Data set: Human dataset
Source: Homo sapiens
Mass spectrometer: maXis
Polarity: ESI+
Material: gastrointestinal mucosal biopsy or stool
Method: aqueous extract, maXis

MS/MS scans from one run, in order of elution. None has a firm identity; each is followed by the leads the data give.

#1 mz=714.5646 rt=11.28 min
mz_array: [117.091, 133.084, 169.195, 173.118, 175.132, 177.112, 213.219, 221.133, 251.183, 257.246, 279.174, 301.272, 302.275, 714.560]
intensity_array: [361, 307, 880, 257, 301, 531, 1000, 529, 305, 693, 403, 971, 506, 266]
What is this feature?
By mass alone: 169.195 C12H25+.

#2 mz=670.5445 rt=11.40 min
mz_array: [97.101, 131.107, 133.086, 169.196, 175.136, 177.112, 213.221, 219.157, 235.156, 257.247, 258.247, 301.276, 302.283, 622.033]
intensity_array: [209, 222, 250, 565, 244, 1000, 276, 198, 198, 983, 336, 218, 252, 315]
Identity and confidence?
By mass alone: 169.196 C12H25+, 97.101 C7H13+.

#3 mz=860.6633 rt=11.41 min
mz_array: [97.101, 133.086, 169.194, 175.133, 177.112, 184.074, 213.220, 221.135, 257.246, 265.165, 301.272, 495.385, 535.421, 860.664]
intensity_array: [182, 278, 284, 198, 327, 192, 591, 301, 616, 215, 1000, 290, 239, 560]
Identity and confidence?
By mass alone: 169.194 C12H25+, 97.101 C7H13+.

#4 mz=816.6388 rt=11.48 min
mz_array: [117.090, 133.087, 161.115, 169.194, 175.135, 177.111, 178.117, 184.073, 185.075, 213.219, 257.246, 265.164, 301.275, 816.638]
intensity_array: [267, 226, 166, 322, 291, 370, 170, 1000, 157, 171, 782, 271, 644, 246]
ann: [null, null, null, "C12H25+", null, null, null, "C5H15NO4P+", null, null, "C16H33O2+", null, "C18H37O3+", "precursor"]
Annotation?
A weak lead: PC 38:1, C46H90NO8P, [M+H]+. A better scan would help confirm this.

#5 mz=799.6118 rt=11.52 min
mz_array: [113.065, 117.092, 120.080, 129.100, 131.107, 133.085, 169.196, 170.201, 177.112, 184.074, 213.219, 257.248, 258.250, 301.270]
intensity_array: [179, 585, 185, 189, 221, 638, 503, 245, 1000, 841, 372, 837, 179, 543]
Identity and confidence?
By mass alone: 169.196 C12H25+, 117.092 C6H13O2+.

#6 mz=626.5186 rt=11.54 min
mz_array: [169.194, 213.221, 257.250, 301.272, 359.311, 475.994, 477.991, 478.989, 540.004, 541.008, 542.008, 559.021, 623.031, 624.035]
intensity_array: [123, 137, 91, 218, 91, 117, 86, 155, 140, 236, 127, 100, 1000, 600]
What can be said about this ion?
By mass alone: 169.194 C12H25+.

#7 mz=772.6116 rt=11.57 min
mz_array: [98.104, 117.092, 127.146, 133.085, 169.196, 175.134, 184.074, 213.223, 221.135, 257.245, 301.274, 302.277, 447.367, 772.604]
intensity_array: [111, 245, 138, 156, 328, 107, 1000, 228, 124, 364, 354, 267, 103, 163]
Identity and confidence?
By mass alone: 169.196 C12H25+, 117.092 C6H13O2+.

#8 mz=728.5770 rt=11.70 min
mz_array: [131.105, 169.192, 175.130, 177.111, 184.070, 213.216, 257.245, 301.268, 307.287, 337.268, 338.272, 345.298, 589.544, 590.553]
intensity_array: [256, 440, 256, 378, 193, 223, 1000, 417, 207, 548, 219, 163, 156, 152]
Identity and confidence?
Best ion formula, uncertain: C41H80N2O6P+. What was isolated is the M+1 isotope of that ion.

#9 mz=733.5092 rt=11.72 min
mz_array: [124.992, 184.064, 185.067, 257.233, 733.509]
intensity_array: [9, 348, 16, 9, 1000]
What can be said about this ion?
Best ion formula, uncertain: C41H75NaO7P+. This ion alone may not settle the call.

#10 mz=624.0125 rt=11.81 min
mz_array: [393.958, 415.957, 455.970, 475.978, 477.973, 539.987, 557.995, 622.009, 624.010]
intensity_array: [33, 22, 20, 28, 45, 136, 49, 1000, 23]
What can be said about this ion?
Likely inorganic or metal-containing ion.

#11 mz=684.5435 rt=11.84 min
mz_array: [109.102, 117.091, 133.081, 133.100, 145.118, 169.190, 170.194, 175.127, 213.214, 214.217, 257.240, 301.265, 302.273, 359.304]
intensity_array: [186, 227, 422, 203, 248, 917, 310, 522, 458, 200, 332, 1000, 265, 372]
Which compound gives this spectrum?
By mass alone: 109.102 C8H13+.

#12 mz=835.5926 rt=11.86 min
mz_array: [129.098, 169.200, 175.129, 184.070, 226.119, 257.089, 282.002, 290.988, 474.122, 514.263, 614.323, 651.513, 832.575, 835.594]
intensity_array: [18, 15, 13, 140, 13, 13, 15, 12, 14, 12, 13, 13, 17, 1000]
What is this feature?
Best ion formula, uncertain: C47H84N2O8P+.

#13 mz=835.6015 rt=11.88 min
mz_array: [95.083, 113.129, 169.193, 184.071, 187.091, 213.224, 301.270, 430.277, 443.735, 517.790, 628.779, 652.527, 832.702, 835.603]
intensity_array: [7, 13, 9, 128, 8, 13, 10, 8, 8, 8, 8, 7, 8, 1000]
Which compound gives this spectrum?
Best ion formula, uncertain: C47H84N2O8P+. A better scan would help confirm this.

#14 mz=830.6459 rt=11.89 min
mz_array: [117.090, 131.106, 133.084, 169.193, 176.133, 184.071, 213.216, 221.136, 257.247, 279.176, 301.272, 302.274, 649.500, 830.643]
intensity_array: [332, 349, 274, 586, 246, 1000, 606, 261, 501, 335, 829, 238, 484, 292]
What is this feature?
No annotation.

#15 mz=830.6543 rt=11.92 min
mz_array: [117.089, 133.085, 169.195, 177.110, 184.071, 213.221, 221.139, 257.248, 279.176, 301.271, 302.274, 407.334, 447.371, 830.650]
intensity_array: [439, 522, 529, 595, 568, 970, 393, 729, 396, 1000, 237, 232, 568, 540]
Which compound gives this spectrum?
By mass alone: 169.195 C12H25+.

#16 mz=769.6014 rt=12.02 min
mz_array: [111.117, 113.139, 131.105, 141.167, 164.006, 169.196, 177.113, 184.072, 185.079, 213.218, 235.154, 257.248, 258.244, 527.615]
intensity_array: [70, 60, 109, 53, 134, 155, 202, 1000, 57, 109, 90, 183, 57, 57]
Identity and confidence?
By mass alone: 169.196 C12H25+, 111.117 C8H15+.

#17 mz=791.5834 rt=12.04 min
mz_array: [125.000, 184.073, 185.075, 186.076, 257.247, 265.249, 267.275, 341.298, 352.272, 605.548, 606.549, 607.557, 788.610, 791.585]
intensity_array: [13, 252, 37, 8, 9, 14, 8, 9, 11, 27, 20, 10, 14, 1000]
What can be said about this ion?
Best ion formula, uncertain: C46H81NO7P+. What was isolated is the M+1 isotope of that ion.

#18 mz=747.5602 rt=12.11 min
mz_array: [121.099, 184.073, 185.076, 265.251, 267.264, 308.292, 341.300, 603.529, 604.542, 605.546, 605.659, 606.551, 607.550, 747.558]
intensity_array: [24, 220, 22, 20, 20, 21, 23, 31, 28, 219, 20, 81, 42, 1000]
ann: [null, "C5H15NO4P+", null, "C18H33O+", null, null, null, null, "C35H75NO4P+", null, null, null, "C34H76N2O4P+", "precursor"]
What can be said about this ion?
Best ion formula, uncertain: C40H80N2O8P+. A better scan would help confirm this.

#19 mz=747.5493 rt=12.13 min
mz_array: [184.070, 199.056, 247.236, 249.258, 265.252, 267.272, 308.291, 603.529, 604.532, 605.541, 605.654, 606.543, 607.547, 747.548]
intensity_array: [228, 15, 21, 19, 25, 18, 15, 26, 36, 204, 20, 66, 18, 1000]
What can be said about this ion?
No annotation.

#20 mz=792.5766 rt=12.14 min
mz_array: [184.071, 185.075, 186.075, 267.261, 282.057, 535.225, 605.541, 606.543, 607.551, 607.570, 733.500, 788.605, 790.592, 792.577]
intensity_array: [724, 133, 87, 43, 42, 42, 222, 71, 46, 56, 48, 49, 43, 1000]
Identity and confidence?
Best ion formula, uncertain: C42H83NO10P+.

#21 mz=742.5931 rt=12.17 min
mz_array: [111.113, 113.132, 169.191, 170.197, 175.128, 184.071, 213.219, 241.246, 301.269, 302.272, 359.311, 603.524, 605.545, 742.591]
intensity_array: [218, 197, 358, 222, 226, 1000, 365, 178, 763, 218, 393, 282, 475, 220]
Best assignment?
By mass alone: 113.132 C8H17+.

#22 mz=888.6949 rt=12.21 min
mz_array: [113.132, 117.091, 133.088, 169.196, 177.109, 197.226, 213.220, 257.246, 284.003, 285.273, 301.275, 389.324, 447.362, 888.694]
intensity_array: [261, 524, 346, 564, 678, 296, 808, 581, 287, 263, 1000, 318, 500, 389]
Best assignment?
By mass alone: 169.196 C12H25+, 113.132 C8H17+.

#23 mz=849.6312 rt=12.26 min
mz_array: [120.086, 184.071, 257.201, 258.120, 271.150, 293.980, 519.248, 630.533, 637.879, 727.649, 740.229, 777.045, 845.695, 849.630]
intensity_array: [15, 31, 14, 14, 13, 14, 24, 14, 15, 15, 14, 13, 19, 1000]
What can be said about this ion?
Best ion formula, uncertain: C45H90N2O10P+. This ion alone may not settle the call.

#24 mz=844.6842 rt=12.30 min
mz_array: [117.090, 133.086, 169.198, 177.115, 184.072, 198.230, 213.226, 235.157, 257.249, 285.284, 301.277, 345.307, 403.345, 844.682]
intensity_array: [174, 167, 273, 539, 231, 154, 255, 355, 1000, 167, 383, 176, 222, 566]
ann: ["C6H13O2+", null, null, null, "C5H15NO4P+", null, null, null, "C16H33O2+", null, null, null, null, "precursor"]
Which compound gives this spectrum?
A weak lead: PC 40:1, C48H94NO8P, [M+H]+. A better scan would help confirm this.

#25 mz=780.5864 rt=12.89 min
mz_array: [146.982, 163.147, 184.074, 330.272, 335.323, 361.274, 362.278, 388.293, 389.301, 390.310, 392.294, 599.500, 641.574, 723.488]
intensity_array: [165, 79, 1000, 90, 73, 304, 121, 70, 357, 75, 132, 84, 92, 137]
ann: [null, "C12H19+", null, null, null, "C23H37O3+", null, null, null, "C21H45NO3P+", null, null, null, null]
Best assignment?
Ion C45H83NO7P+, likely [M+H]+ of C45H82NO7P; structure open. Likely class: Glycerophospholipids.

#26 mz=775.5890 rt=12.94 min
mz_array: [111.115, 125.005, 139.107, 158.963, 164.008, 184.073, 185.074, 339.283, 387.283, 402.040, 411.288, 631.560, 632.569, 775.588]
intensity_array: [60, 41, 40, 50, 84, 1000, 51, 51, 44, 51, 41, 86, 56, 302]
ann: [null, null, null, null, null, "C5H15NO4P+", null, null, null, null, null, null, null, "precursor"]
Annotation?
A weak lead: PC 34:2, C42H80NO8P, [M+NH4]+. A better scan would help confirm this.

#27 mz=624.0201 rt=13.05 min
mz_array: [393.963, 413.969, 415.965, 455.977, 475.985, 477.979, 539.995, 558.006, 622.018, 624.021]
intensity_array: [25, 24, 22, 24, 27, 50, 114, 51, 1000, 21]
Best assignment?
Likely inorganic or metal-containing ion.

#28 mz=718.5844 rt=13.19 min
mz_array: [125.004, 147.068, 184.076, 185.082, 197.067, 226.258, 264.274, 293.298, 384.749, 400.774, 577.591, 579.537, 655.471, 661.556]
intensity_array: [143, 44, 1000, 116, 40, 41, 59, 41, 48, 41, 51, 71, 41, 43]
ann: [null, null, "C12H10NO+", null, null, null, null, null, null, null, null, null, null, "C38H78O6P+"]
What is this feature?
Ion C39H81N3O6P+, likely [M+NH4]+ of C39H77N2O6P; structure open.

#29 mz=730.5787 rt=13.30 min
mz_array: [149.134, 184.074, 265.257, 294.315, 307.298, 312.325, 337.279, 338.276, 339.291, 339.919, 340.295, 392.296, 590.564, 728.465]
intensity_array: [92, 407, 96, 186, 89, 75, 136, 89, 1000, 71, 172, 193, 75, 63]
ann: ["C11H17+", "C5H15NO4P+", null, "C20H40N+", "C21H39O+", "C20H42NO+", null, null, "C21H39O3+", null, null, "C27H38NO+", "C35H77NO3P+", null]
Which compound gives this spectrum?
Best ion formula, uncertain: C41H81NO7P+.
